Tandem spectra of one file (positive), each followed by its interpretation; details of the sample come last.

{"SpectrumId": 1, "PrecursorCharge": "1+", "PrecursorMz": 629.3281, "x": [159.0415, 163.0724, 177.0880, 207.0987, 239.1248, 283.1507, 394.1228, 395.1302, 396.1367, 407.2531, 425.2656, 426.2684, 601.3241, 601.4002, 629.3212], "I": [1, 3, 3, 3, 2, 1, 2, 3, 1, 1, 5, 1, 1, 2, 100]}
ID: Formula: undetermined. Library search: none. Observed at 5.3 min.

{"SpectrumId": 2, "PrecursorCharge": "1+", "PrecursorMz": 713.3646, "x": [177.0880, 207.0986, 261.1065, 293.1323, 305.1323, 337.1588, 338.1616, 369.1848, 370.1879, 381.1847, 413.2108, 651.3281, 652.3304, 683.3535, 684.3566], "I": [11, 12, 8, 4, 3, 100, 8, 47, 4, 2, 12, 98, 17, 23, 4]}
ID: Precursor loses CH2O to 683.3535. Formula: undetermined. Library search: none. Observed at 5.3 min.

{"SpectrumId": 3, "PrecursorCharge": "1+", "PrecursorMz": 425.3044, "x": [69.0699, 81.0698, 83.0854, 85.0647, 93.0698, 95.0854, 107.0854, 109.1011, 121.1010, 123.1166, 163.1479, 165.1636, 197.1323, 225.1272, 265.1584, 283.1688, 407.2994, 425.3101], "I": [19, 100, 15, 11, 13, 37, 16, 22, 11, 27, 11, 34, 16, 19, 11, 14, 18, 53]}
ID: Formula candidates: C28H41O3+ (score 0.86, explains 95%). If C28H41O3+: fragment formulas: 283.1688 C19H23O2+, 265.1584 C19H21O+, 225.1272 C16H17O+, 197.1323 C15H17+, 165.1636 C12H21+, 163.1479 C12H19+, 123.1166 C9H15+, 109.1011 C8H13+, 107.0854 C8H11+, 95.0854 C7H11+, 93.0698 C7H9+, 85.0647 C5H9O+, 83.0854 C6H11+, 81.0698 C6H9+, 69.0699 C5H9+. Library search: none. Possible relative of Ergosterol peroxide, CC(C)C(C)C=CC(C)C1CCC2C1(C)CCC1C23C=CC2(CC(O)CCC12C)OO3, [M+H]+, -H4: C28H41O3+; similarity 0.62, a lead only. Observed at 5.3 min.

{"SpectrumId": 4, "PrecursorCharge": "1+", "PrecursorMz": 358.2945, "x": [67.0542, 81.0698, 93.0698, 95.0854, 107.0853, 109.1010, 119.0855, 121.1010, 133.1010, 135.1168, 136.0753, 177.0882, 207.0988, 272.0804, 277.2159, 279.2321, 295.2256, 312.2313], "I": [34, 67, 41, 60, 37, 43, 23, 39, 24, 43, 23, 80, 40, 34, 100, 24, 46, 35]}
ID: Composition C20H40NO4+; not identified further. Likely class: Organonitrogen compounds. This scan alone may not settle the call. Estimated probability 0.90. Observed at 5.3 min.
Peak formulas, by exact mass: 295.2256 C18H31O3+ (C2H9NO lost); 279.2321 C18H31O2+ (C2H9NO2 lost); 277.2159 C18H29O2+ (C2H11NO2 lost); 136.0753 C8H10NO+; 135.1168 C10H15+; 133.1010 C10H13+; 119.0855 C9H11+; 109.1010 C8H13+; 107.0853 C8H11+; 95.0854 C7H11+; 93.0698 C7H9+; 81.0698 C6H9+; 67.0542 C5H7+

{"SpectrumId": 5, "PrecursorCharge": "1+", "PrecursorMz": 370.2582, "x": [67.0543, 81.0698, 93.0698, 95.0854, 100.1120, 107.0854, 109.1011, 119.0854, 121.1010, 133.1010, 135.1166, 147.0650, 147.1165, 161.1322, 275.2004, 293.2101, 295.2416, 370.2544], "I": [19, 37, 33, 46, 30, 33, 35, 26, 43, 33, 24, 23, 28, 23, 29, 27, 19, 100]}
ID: Formula candidates: C20H36NO5+ (score 0.87, explains 96%). If C20H36NO5+: peaks explained: 293.2101 C18H29O3+, 275.2004 C18H27O2+, 161.1322 C12H17+, 147.1165 C11H15+, 147.0650 C6H11O4+, 135.1166 C10H15+, 133.1010 C10H13+, 119.0854 C9H11+, 109.1011 C8H13+, 107.0854 C8H11+, 100.1120 C6H14N+, 95.0854 C7H11+, 93.0698 C7H9+, 81.0698 C6H9+, 67.0543 C5H7+. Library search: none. Observed at 5.3 min.

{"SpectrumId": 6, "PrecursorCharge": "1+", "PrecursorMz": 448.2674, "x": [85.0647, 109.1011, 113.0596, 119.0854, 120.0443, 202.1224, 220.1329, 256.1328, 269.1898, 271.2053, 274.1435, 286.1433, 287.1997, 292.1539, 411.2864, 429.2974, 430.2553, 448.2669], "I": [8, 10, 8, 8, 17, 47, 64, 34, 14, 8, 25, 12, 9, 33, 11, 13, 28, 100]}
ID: Ion formula probably C25H38NO6+. This scan alone may not settle the call. Estimated probability 0.79. Observed at 5.4 min.
Peak formulas, by exact mass: 448.2669 precursor; 292.1539 C16H22NO4+; 287.1997 C19H27O2+; 286.1433 C17H20NO3+; 274.1435 C16H20NO3+; 271.2053 C19H27O+; 269.1898 C19H25O+; 256.1328 C16H18NO2+; 220.1329 C13H18NO2+; 202.1224 C13H16NO+; 120.0443 C7H6NO+; 119.0854 C9H11+; 113.0596 C6H9O2+; 109.1011 C8H13+; 85.0647 C5H9O+

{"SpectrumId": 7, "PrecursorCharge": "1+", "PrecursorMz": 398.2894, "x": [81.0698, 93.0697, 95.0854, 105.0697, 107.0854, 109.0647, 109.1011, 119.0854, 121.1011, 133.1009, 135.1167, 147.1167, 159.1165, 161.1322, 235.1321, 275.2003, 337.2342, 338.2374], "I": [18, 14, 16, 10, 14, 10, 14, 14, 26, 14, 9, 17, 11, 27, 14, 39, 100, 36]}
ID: Ion formula probably C22H40NO5+. Estimated probability 0.66. Observed at 5.4 min.
Peak formulas, by exact mass: 161.1322 C12H17+; 159.1165 C12H15+; 147.1167 C11H15+; 135.1167 C10H15+; 133.1009 C10H13+; 119.0854 C9H11+; 109.1011 C8H13+; 109.0647 C7H9O+; 107.0854 C8H11+; 105.0697 C8H9+; 95.0854 C7H11+; 93.0697 C7H9+; 81.0698 C6H9+

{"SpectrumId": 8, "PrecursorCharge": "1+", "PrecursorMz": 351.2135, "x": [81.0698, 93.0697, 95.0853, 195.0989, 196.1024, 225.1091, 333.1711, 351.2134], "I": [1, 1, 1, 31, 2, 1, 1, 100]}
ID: C18H32NaO5+; most likely C18H32O5 as [M+Na]+. No structure assigned. Estimated probability 0.75. Observed at 5.4 min.
Peak formulas, by exact mass: 351.2134 precursor; 225.1091 C10H18NaO4+; 195.0989 C9H16NaO3+

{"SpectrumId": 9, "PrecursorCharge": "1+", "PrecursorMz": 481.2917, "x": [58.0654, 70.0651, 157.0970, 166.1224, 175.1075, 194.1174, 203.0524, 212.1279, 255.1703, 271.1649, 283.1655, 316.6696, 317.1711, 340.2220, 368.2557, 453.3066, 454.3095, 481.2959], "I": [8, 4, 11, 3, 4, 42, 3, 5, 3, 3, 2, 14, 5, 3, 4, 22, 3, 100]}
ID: By mass alone: 166.1224 C10H16NO+, 157.0970 C7H13N2O2+, 70.0651 C4H8N+, 58.0654 C3H8N+. Formula: undetermined. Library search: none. Observed at 5.4 min.

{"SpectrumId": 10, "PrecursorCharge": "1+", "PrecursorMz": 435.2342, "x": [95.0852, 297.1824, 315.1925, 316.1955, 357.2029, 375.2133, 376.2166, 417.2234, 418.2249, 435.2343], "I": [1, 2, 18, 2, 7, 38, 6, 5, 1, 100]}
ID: Precursor loses H2O to 417.2234, C2H4O2 to 375.2133. Formula candidates: C22H36NaO7+ (score 0.76, explains 78%). Top candidate: [M+Na]+ of C22H36O7. If C22H36NaO7+: main product ions: 417.2234 C22H34NaO6+, 375.2133 C20H32NaO5+, 357.2029 C20H30NaO4+, 315.1925 C18H28NaO3+, 297.1824 C18H26NaO2+. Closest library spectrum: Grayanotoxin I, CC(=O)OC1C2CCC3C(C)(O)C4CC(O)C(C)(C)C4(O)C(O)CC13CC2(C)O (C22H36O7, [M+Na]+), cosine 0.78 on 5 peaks; too weak to name it. Observed at 5.4 min.

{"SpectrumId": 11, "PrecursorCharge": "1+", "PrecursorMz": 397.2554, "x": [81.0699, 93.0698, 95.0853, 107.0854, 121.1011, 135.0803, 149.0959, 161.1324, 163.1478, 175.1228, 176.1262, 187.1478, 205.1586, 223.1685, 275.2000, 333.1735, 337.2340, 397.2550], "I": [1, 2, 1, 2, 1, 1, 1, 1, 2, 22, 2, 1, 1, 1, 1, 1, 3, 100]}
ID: Ion formula probably C20H38NaO6+. Another ion of the same compound would help confirm this. Observed at 5.4 min.

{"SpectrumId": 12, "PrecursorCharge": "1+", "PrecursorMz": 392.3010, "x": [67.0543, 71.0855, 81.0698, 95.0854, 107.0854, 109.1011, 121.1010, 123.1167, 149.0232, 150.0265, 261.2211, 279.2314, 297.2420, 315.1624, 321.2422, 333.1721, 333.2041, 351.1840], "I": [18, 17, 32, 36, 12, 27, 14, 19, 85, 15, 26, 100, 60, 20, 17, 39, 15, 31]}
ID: C20H42NO6+; most likely C20H38O6 as [M+NH4]+. No structure assigned. This scan alone may not settle the call. Estimated probability 0.87. Observed at 5.4 min.
Peak formulas, by exact mass: 321.2422 C20H33O3+ (H9NO3 lost); 297.2420 C18H33O3+ (C2H9NO3 lost); 279.2314 C18H31O2+; 261.2211 C18H29O+; 123.1167 C9H15+; 109.1011 C8H13+; 107.0854 C8H11+; 95.0854 C7H11+; 81.0698 C6H9+; 71.0855 C5H11+; 67.0543 C5H7+

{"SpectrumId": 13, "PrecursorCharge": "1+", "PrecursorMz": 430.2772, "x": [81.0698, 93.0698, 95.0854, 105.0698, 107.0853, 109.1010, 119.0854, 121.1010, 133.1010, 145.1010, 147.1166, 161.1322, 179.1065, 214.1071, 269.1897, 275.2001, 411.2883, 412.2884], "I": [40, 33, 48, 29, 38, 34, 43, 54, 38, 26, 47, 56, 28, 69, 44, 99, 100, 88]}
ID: By mass alone: 161.1322 C12H17+, 147.1166 C11H15+, 145.1010 C11H13+, 133.1010 C10H13+, 119.0854 C9H11+, 109.1010 C8H13+, 107.0853 C8H11+, 105.0698 C8H9+, 95.0854 C7H11+, 93.0698 C7H9+, 81.0698 C6H9+. Formula: undetermined. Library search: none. Observed at 5.4 min.

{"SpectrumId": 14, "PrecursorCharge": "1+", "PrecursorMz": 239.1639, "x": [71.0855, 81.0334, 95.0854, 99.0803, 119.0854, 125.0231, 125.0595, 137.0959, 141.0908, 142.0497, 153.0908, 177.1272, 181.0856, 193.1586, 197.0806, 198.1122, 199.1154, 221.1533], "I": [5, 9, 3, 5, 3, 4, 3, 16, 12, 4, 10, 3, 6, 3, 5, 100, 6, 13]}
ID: Ion formula probably C14H23O3+. Much of the strong signal is not assigned to this ion. Observed at 5.4 min.

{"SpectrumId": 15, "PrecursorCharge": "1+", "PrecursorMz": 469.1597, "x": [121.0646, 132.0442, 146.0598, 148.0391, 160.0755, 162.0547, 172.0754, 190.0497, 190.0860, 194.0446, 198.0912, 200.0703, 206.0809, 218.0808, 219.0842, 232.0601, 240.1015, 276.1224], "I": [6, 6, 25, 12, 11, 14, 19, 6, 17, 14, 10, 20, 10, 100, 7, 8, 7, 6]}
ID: C24H25N2O8+; most likely C24H24N2O8 as [M+H]+. No structure assigned. Estimated probability 0.76. Observed at 5.5 min.
Peak formulas, by exact mass: 276.1224 C15H18NO4+; 240.1015 C15H14NO2+; 232.0601 C12H10NO4+; 218.0808 C12H12NO3+; 206.0809 C11H12NO3+; 200.0703 C12H10NO2+; 198.0912 C13H12NO+; 194.0446 C9H8NO4+; 190.0860 C11H12NO2+; 190.0497 C10H8NO3+; 172.0754 C11H10NO+; 162.0547 C9H8NO2+; 160.0755 C10H10NO+; 148.0391 C8H6NO2+; 146.0598 C9H8NO+; 132.0442 C8H6NO+; 121.0646 C8H9O+

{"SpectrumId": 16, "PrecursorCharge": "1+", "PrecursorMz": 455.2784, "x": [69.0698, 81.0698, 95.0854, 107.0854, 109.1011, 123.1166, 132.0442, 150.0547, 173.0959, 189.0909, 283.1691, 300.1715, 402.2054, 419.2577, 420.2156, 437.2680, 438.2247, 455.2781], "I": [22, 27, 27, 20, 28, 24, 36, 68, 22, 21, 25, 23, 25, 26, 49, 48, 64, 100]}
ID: Composition C28H39O5+; not identified further. This scan alone may not settle the call. Estimated probability 0.98. Observed at 5.5 min.
Peak formulas, by exact mass: 455.2781 precursor; 437.2680 C28H37O4+ (H2O lost); 419.2577 C28H35O3+ (2 H2O lost); 300.1715 C19H24O3+•; 283.1691 C19H23O2+; 189.0909 C12H13O2+; 173.0959 C12H13O+; 123.1166 C9H15+; 109.1011 C8H13+; 107.0854 C8H11+; 95.0854 C7H11+; 81.0698 C6H9+; 69.0698 C5H9+

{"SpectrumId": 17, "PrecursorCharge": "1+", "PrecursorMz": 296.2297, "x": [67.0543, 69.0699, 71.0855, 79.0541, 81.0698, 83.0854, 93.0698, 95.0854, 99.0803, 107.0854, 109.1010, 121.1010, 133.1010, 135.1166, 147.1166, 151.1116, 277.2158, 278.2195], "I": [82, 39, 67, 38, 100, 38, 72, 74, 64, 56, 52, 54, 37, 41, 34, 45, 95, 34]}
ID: C18H31O3+; most likely C18H30O3 as [M+H]+. No structure assigned. What was isolated is the M+1 isotope of that ion. Estimated probability 0.92. Observed at 5.5 min.

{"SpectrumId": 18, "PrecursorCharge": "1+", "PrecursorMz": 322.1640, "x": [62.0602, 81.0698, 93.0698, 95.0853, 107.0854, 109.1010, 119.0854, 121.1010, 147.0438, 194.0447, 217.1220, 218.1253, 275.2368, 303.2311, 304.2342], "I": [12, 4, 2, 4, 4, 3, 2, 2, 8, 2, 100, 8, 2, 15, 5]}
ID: C17H24NO5+; most likely C17H23NO5 as [M+H]+. No structure assigned. Estimated probability 0.77. Observed at 5.5 min.
Peak formulas, by exact mass: 217.1220 C14H17O2+; 147.0438 C9H7O2+; 107.0854 C8H11+; 62.0602 C2H8NO+

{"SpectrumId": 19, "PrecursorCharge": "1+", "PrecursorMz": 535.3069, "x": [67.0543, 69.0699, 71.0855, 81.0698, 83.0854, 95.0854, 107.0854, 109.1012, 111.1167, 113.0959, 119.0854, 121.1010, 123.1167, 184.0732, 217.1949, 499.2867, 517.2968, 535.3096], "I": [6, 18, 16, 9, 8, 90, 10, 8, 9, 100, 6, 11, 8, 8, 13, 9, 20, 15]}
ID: Precursor loses H2O to 517.2968. Formula candidates: C30H47O6S+ (score 0.65, explains 97%). If C30H47O6S+: assigned ions: 517.2968 C30H45O5S+, 499.2867 C30H43O4S+, 217.1949 C16H25+, 123.1167 C9H15+, 119.0854 C9H11+, 113.0959 C7H13O+, 111.1167 C8H15+, 109.1012 C8H13+, 107.0854 C8H11+, 95.0854 C7H11+, 83.0854 C6H11+, 81.0698 C6H9+, 71.0855 C5H11+, 69.0699 C5H9+, 67.0543 C5H7+. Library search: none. Observed at 5.5 min.

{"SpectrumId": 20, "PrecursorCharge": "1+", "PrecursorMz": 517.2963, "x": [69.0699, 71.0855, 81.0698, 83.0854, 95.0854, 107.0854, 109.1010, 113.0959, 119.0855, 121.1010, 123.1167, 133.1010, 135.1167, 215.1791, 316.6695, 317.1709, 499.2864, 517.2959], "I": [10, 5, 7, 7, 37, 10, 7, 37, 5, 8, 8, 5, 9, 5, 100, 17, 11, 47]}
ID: Precursor loses H2O to 499.2864. By mass alone: 135.1167 C10H15+, 123.1167 C9H15+, 113.0959 C7H13O+, 109.1010 C8H13+, 107.0854 C8H11+, 95.0854 C7H11+, 83.0854 C6H11+, 81.0698 C6H9+, 69.0699 C5H9+. Formula: undetermined. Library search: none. Observed at 5.5 min.

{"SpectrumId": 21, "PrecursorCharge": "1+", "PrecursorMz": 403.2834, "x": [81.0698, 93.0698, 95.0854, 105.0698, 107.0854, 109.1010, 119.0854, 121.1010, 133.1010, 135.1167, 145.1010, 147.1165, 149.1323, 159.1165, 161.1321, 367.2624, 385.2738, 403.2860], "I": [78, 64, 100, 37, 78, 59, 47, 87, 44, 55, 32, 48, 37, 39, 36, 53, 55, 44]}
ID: Tentatively terpestacin, CC1=CCC2(C)C(=O)C(O)=C(C(C)CO)C2CC=C(C)C(O)CCC(C)=CCC1 (C25H38O4, [M+H]+). Estimated probability 0.51. Observed at 5.5 min.
Peak formulas, by exact mass: 403.2860 precursor; 385.2738 C25H37O3+ (H2O lost); 367.2624 C25H35O2+ (2 H2O lost); 161.1321 C12H17+; 159.1165 C12H15+; 149.1323 C11H17+; 147.1165 C11H15+; 145.1010 C11H13+; 135.1167 C10H15+; 133.1010 C10H13+; 119.0854 C9H11+; 109.1010 C8H13+; 107.0854 C8H11+; 105.0698 C8H9+; 95.0854 C7H11+; 93.0698 C7H9+; 81.0698 C6H9+
Chance of each structure for C25H38O4 [M+H]+: terpestacin, CC1=CCC2(C)C(=O)C(O)=C(C(C)CO)C2CC=C(C)C(O)CCC(C)=CCC1, p=0.51; something else, p=0.49

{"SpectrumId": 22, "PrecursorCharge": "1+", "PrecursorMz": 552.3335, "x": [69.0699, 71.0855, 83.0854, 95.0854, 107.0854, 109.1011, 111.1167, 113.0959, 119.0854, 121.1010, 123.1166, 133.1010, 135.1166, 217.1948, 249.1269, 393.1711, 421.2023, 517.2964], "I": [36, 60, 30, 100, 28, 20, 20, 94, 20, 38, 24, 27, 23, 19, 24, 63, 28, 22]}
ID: Precursor loses H2O + NH3 to 517.2964. By mass alone: 135.1166 C10H15+, 133.1010 C10H13+, 123.1166 C9H15+, 119.0854 C9H11+, 113.0959 C7H13O+, 111.1167 C8H15+, 109.1011 C8H13+, 107.0854 C8H11+, 95.0854 C7H11+, 83.0854 C6H11+, 71.0855 C5H11+, 69.0699 C5H9+. Formula: undetermined. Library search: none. Observed at 5.5 min.

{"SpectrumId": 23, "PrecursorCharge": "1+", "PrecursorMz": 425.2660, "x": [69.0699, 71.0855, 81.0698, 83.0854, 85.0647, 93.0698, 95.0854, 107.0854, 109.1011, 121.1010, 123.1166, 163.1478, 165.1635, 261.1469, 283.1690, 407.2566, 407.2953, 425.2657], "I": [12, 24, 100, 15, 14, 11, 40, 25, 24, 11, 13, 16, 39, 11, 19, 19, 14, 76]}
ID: C25H38NaO4+; most likely C25H38O4 as [M+Na]+. No structure assigned. Estimated probability 0.84. Observed at 5.6 min.
Peak formulas, by exact mass: 425.2657 precursor; 283.1690 C19H23O2+; 165.1635 C12H21+; 163.1478 C12H19+; 123.1166 C9H15+; 109.1011 C8H13+; 107.0854 C8H11+; 95.0854 C7H11+; 93.0698 C7H9+; 85.0647 C5H9O+; 83.0854 C6H11+; 81.0698 C6H9+; 71.0855 C5H11+; 69.0699 C5H9+
Chance of each structure for C25H38O4 [M+Na]+: Oxprenoate, CCCC1CC2=CC(=O)CCC2(C)C2CCC3(C)C(CCC3(O)CCC(=O)O)C12, p=0.21; CC(C)=CC1CC(C)C2(CCC3(C)CC4C5C(=CCC32)COC5(O)CC4(C)O)O1, p=0.12; Drophiobolin A, CC1=CC(=O)C2C(C=O)=CCC3C(C)(CCC3(O)C(C)CCCC(C)(C)O)CC12, p=0.09; CC(C)=CC1CC(C)C2(CCC3(C)CC4C5C(=CCC32)C(O)OC5CC4(C)O)O1, p=0.08; CC(C)=CC1CC(C)C2(CCC3(C)CC4C(C(=O)CC4(C)O)C(CO)=CCC32)O1 (in silico), p=0.03; something else, p=0.47

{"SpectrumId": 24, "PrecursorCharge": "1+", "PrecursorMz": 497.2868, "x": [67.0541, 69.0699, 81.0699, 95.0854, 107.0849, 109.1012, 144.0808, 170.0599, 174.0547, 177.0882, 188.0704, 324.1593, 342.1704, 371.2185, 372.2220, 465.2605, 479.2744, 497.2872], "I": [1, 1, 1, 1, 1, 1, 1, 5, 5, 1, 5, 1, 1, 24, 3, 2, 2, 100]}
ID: By mass alone: 81.0699 C6H9+. Formula: undetermined. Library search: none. Observed at 5.6 min.

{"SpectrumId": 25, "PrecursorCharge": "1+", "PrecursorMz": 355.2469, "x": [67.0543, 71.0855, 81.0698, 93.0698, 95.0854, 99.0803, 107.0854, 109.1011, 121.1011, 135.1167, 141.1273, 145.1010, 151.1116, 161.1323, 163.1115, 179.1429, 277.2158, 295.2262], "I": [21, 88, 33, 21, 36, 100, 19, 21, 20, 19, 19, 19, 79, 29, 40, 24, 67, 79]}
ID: C20H35O5+; most likely C20H34O5 as [M+H]+. No structure assigned. Estimated probability 0.76. Observed at 5.6 min.
Peak formulas, by exact mass: 295.2262 C18H31O3+ (C2H4O2 lost); 277.2158 C18H29O2+ (C2H6O3 lost); 179.1429 C12H19O+; 163.1115 C11H15O+; 161.1323 C12H17+; 151.1116 C10H15O+; 145.1010 C11H13+; 141.1273 C9H17O+; 135.1167 C10H15+; 109.1011 C8H13+; 107.0854 C8H11+; 99.0803 C6H11O+; 95.0854 C7H11+; 93.0698 C7H9+; 81.0698 C6H9+; 71.0855 C5H11+; 67.0543 C5H7+

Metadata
Sample origin: Alternaria
Acquired on: Q Exactive
Study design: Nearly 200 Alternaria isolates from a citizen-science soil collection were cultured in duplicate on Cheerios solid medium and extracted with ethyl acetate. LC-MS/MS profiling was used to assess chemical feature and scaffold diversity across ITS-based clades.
Material: fungal culture extract
Extract: ethyl acetate
Method: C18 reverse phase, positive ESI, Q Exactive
Time: 3 weeks
Title: Chemical and Genetic Fungal Diversity
Keywords: LCMS, ALTERNARIA
MassIVE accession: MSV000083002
